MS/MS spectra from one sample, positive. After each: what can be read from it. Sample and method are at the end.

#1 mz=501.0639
199.022(7) C6H8NaO6+
325.032(100) C15H10NaO7+
501.065(54) precursor
-> Likely Quercetin-3-O-glucuronide, O=C(O)C1OC(Oc2c(-c3ccc(O)c(O)c3)oc3cc(O)cc(O)c3c2=O)C(O)C(O)C1O or a close isomer (C21H18O13, [M+Na]+). Class: Flavonoids. (p = 0.84).
Possible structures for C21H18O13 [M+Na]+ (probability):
- Quercetin-3-O-glucuronide, O=C(O)C1OC(Oc2c(-c3ccc(O)c(O)c3)oc3cc(O)cc(O)c3c2=O)C(O)C(O)C1O 0.84
- something else 0.16

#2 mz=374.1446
61.029(4)
69.034(13) C4H5O+
81.034(9) C5H5O+
85.029(53) C4H5O2+
87.008(18) C3H3O3+
91.055(100) C7H7+
97.029(17) C5H5O2+
99.045(9) C5H7O2+
105.019(50) C3H5O4+
109.029(16) C6H5O2+
127.039(49) C6H7O3+
145.050(18) C6H9O4+
145.065(4)
159.029(10) C6H7O5+
175.076(3)
189.040(4)
199.075(5) C13H11O2+
213.039(4)
217.086(6) C13H13O3+
231.050(17) C9H11O7+
249.060(6)
321.097(7)
339.109(4)
374.144(7) precursor
-> [M+NH4]+ of C16H20O9; a weak lead is O=C(O)CC(=O)OCC1OC(OCc2ccccc2)C(O)C(O)C1O or something close to it. Class: Organooxygen compounds. (p = 0.56).
Possible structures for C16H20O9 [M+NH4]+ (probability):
- O=C(O)CC(=O)OCC1OC(OCc2ccccc2)C(O)C(O)C1O 0.56
- something else 0.44

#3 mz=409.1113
57.989(1)
171.027(2) C5H8NaO5+
213.037(1) C7H10NaO6+
219.063(12) C10H12NaO4+
257.044(9) C14H9O5+
261.072(3)
277.929(1)
364.357(1)
409.111(100) precursor
-> Tentative composition C17H22NaO10+. (p = 0.50).

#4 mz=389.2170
71.050(10) C4H7O+
85.066(9) C5H9O+
95.086(17) C7H11+
99.044(82) C5H7O2+
107.086(26) C8H11+
109.102(14) C8H13+
121.101(13) C9H13+
123.080(14) C8H11O+
131.085(10) C10H11+
133.101(21) C10H13+
149.133(12) C11H17+
169.122(17)
173.132(16) C13H17+
183.138(20) C11H19O2+
191.143(43) C13H19O+
209.153(54) C13H21O2+
227.164(100) C13H23O3+
277.261(8)
-> C19H33O8+; most likely C19H32O8 as [M+H]+. No structure assigned. (p = 0.87).

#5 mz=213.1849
55.055(3)
69.071(6) C5H9+
81.071(11) C6H9+
83.086(6) C6H11+
93.070(6) C7H9+
95.086(30) C7H11+
97.102(6) C7H13+
99.081(20) C6H11O+
107.050(4)
107.086(34) C8H11+
109.102(7) C8H13+
111.080(12) C7H11O+
121.101(49)
125.096(5) C8H13O+ (C5H12O lost)
135.117(9) C10H15+ (C3H10O2 lost)
137.132(7) C10H17+ (C3H8O2 lost)
149.133(5) C11H17+ (C2H8O2 lost)
167.070(4)
177.164(100) C13H21+ (2 H2O lost)
195.175(9) C13H23O+ (H2O lost)
213.185(6) precursor
-> C13H25O2+; most likely C13H24O2 as [M+H]+. No structure assigned. (p = 0.87).

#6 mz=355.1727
57.894(2)
73.048(2)
91.058(2)
97.035(2)
201.037(10) C6H10NaO6+
203.053(7) C6H12NaO6+
285.012(2)
308.059(2)
314.326(2)
355.173(100) precursor
-> C16H28NaO7+; most likely C16H28O7 as [M+Na]+. No structure assigned. This scan alone may not settle the call. (p = 0.90).

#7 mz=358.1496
51.561(4)
56.459(4)
68.703(4)
72.375(17)
82.708(4)
87.136(5)
96.834(26)
147.044(100) C9H7O2+
150.274(5)
195.807(4)
326.666(5)
-> Tentative composition C16H24NO8+. Class: Cinnamic acids and derivatives. (p = 0.84).

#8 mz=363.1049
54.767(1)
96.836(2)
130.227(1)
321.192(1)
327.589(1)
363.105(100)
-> Tentative composition C16H20NaO8+. This ion alone may not settle the call.
